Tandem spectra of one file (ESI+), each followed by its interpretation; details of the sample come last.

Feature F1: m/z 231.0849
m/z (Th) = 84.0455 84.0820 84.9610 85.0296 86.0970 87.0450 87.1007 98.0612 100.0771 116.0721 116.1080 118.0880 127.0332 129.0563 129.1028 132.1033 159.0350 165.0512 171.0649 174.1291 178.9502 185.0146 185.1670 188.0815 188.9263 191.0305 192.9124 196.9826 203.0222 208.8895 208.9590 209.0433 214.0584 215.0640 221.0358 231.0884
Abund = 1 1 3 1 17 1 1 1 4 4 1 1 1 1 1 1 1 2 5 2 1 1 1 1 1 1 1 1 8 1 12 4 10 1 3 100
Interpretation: Neutral losses: NH3 to 214.0584, C2H4O2 to 171.0649. By mass alone: 87.0450 C4H7O2+. No formula scored well. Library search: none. Elutes at 56 s.

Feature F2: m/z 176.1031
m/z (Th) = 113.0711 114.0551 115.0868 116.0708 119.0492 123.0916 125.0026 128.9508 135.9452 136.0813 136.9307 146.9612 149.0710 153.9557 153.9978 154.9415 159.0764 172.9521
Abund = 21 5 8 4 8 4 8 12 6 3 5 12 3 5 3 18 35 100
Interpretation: The ion is C6H14N3O3+. Some main peaks are unassigned, so the spectrum may be mixed. Elutes at 56 s.

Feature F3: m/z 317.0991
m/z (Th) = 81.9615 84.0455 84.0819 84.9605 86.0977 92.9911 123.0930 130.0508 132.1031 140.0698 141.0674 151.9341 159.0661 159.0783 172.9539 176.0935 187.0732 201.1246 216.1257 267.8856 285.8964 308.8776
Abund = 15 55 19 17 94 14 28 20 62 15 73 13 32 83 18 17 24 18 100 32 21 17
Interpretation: Neutral losses: C6H8O6 to 141.0674. By mass alone: 130.0508 C5H8NO3+. No formula scored well. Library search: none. Elutes at 56 s.

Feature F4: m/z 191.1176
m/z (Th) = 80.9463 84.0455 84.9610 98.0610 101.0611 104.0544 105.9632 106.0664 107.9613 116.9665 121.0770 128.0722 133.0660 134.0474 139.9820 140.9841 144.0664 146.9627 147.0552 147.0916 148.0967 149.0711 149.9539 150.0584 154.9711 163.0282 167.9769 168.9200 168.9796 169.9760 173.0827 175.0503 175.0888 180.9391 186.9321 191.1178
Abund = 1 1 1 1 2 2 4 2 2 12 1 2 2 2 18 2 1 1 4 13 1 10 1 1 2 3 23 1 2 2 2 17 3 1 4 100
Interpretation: Best ion formula, uncertain: C11H15N2O+. A better scan would help confirm this. Elutes at 58 s.

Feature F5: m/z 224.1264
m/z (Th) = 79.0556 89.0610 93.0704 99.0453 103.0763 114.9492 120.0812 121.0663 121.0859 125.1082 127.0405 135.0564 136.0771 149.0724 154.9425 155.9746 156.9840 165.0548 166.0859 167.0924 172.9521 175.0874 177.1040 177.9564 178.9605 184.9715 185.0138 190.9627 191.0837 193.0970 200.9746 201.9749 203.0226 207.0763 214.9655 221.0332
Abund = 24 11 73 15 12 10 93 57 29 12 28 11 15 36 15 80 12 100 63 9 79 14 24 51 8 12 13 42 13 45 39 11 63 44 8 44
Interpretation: By mass alone: 103.0763 C5H11O2+. No formula scored well. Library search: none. Elutes at 58 s.

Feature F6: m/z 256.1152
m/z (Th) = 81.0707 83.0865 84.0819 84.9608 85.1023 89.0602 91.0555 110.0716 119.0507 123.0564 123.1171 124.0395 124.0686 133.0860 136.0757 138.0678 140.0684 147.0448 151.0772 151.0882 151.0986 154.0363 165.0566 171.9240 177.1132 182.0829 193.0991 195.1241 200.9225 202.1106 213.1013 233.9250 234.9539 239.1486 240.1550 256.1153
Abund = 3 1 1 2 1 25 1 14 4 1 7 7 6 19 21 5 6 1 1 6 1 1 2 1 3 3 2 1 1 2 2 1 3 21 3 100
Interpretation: C10H19NNaO5+; most likely C10H19NO5 as [M+Na]+. No structure assigned. A better scan would help confirm this. Elutes at 59 s.
Fragment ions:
256.1153 = precursor
177.1132 = C8H17O4+ (C2H2NNaO lost)
140.0684 = C5H11NNaO2+ (C5H8O3 lost)
138.0678 = C8H10O2+•
136.0757 = C8H10NO+ (C2H9NaO4 lost)
133.0860 = C6H13O3+ (C4H6NNaO2 lost)
124.0395 = C6H6NO2+ (C4H13NaO3 lost)
123.1171 = C9H15+ (CH4NNaO5 lost)
89.0602 = C4H9O2+ (C6H10NNaO3 lost)
85.1023 = C6H13+ (C4H6NNaO5 lost)
83.0865 = C6H11+ (C4H8NNaO5 lost)
81.0707 = C6H9+ (C4H10NNaO5 lost)

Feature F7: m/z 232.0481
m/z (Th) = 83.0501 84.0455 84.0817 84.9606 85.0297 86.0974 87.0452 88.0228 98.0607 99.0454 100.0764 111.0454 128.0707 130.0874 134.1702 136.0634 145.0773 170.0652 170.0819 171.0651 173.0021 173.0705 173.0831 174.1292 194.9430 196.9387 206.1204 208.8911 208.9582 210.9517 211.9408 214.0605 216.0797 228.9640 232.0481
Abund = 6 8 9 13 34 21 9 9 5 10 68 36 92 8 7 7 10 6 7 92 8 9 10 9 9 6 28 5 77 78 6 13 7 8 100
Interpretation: By mass alone: 100.0764 C5H10NO+, 98.0607 C5H8NO+, 84.0817 C5H10N+, 83.0501 C5H7O+. No formula scored well. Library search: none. Elutes at 60 s.

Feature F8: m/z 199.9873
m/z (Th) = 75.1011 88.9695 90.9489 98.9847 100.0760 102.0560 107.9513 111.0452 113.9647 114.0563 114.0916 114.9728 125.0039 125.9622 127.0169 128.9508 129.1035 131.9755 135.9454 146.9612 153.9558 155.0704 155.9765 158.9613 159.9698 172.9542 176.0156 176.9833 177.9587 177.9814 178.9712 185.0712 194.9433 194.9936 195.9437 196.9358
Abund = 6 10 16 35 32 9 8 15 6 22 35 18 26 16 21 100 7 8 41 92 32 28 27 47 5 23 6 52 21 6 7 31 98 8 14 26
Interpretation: Reads as inorganic or metal-containing ion. Elutes at 62 s.

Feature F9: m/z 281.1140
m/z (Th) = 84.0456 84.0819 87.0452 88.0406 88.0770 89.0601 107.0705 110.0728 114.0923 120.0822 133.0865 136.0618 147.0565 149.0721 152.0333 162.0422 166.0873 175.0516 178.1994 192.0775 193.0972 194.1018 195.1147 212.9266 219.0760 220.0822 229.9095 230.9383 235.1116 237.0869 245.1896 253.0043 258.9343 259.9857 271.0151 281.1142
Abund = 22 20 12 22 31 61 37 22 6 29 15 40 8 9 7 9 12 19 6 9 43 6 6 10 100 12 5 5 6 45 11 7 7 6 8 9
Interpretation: Best ion formula, uncertain: C13H17N2O5+. Elutes at 63 s.
Ranked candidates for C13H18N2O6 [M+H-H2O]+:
Cc1ccc(NC(=O)OCCO)cc1NC(=O)OCCO (0.26)
other (0.74)
Fragment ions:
281.1142 = precursor
237.0869 = C11H13N2O4+ (C2H4O lost)
219.0760 = C11H11N2O3+ (C2H6O2 lost)
193.0972 = C10H13N2O2+ (C3H4O3 lost)
175.0516 = C9H7N2O2+ (C4H10O3 lost)
166.0873 = C9H12NO2+ (C4H5NO3 lost)
149.0721 = C8H9N2O+ (C5H8O4 lost)
147.0565 = C8H7N2O+ (C5H10O4 lost)
133.0865 = C6H13O3+ (C7H4N2O2 lost)
114.0923 = C6H12NO+ (C7H5NO4 lost)
107.0705 = C4H11O3+ (C9H6N2O2 lost)
89.0601 = C4H9O2+ (C9H8N2O3 lost)
87.0452 = C4H7O2+ (C9H10N2O3 lost)
84.0819 = C5H10N+ (C8H7NO5 lost)

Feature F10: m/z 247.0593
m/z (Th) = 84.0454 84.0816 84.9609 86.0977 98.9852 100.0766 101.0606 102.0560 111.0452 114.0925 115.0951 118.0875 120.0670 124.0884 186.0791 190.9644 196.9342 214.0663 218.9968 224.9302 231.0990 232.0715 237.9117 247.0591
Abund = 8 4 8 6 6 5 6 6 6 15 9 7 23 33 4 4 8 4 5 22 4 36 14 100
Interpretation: By mass alone: 114.0925 C6H12NO+, 102.0560 C4H8NO2+, 101.0606 C5H9O2+, 100.0766 C5H10NO+, 84.0816 C5H10N+, 84.0454 C4H6NO+. Often a marker: 84.0454 (glutamate or glutamine fragment); isomers are possible. No formula scored well. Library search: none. Elutes at 65 s.

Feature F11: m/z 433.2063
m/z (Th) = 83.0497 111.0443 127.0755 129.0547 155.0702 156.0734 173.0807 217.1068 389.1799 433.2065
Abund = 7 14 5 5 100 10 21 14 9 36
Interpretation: [M+H]+ of C20H32O10; best candidate, uncertain: 1,4,7,14,17,20-hexaoxacyclohexacosane-8,13,21,26-tetrone, O=C1CCCCC(=O)OCCOCCOC(=O)CCCCC(=O)OCCOCCO1. Elutes at 65 s.
Ranked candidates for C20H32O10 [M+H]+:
1,4,7,14,17,20-hexaoxacyclohexacosane-8,13,21,26-tetrone, O=C1CCCCC(=O)OCCOCCOC(=O)CCCCC(=O)OCCOCCO1 (0.67)
other (0.33)
Fragment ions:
433.2065 = precursor
389.1799 = C18H29O9+ (C2H4O lost)
217.1068 = C10H17O5+
173.0807 = C8H13O4+
129.0547 = C6H9O3+
127.0755 = C7H11O2+
111.0443 = C6H7O2+
83.0497 = C5H7O+

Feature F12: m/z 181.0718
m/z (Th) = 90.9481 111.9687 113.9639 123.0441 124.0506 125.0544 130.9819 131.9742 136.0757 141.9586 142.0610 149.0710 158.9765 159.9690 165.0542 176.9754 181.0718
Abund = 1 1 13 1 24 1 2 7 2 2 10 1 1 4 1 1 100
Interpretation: Likely Theophylline, Cn1c(=O)c2[nH]cnc2n(C)c1=O (C7H8N4O2, [M+H]+). Elutes at 66 s.
Ranked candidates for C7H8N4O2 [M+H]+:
Theophylline, Cn1c(=O)c2[nH]cnc2n(C)c1=O (0.83)
Paraxanthine, Cn1c(O)nc2ncn(C)c2c1=O (0.07)
other (0.10)
Fragment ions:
181.0718 = precursor
142.0610 = C5H8N3O2+ (C2HN lost)
124.0506 = C5H6N3O+ (C2H3NO lost)

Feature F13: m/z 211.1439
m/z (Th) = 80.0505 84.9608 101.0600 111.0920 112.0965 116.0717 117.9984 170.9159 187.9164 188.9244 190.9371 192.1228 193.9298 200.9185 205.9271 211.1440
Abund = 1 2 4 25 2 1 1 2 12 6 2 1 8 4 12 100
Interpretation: Best ion formula, uncertain: C11H19N2O2+. Elutes at 66 s.

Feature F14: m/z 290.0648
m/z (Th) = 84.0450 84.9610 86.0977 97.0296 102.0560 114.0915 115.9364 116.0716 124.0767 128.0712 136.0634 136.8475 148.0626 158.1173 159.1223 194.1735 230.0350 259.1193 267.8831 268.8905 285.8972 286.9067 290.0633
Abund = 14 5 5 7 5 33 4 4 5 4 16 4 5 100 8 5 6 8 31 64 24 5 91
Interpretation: By mass alone: 102.0560 C4H8NO2+, 84.0450 C4H6NO+. No formula scored well. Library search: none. Elutes at 67 s.

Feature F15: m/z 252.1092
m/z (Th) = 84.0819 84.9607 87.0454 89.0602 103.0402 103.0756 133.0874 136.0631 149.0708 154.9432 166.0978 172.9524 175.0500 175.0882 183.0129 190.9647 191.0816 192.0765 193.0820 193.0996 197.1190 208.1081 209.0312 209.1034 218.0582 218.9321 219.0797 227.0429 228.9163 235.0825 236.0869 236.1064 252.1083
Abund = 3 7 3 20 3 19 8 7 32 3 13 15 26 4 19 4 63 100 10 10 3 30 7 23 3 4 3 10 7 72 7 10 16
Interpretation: C10H14N5O3+; most likely C10H13N5O3 as [M+H]+. No structure assigned. Elutes at 68 s.
Fragment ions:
252.1083 = precursor
235.0825 = C10H11N4O3+ (NH3 lost)
209.1034 = C9H13N4O2+ (HNCO lost)
192.0765 = C9H10N3O2+ (CH4N2O lost)
175.0500 = C9H7N2O2+ (CH7N3O lost)
166.0978 = C8H12N3O+ (C2H2N2O2 lost)
149.0708 = C8H9N2O+ (C2H5N3O2 lost)
103.0756 = C5H11O2+ (C5H3N5O lost)
89.0602 = C4H9O2+ (C6H5N5O lost)

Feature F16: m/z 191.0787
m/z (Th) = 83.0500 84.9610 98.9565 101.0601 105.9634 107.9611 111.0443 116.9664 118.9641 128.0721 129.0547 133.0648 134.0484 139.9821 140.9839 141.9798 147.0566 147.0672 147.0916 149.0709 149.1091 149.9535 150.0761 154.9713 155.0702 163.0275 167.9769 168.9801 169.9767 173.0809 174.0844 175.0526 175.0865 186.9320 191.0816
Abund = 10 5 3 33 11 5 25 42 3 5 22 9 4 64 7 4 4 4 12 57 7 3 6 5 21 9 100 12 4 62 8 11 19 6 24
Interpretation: By mass alone: 111.0443 C6H7O2+, 101.0601 C5H9O2+, 83.0500 C5H7O+. No formula scored well. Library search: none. Elutes at 71 s.

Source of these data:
Sample origin: Homo sapiens
Acquired on: Q Exactive
Preparation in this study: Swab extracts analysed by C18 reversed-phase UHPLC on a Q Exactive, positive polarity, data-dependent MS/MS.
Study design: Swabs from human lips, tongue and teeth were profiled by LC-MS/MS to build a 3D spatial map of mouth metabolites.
Method: C18 RP-UHPLC, Q Exactive, positive mode
Material: mouth swab
Data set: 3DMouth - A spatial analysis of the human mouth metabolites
Keywords: Human, Swab, Mouth, Teeth
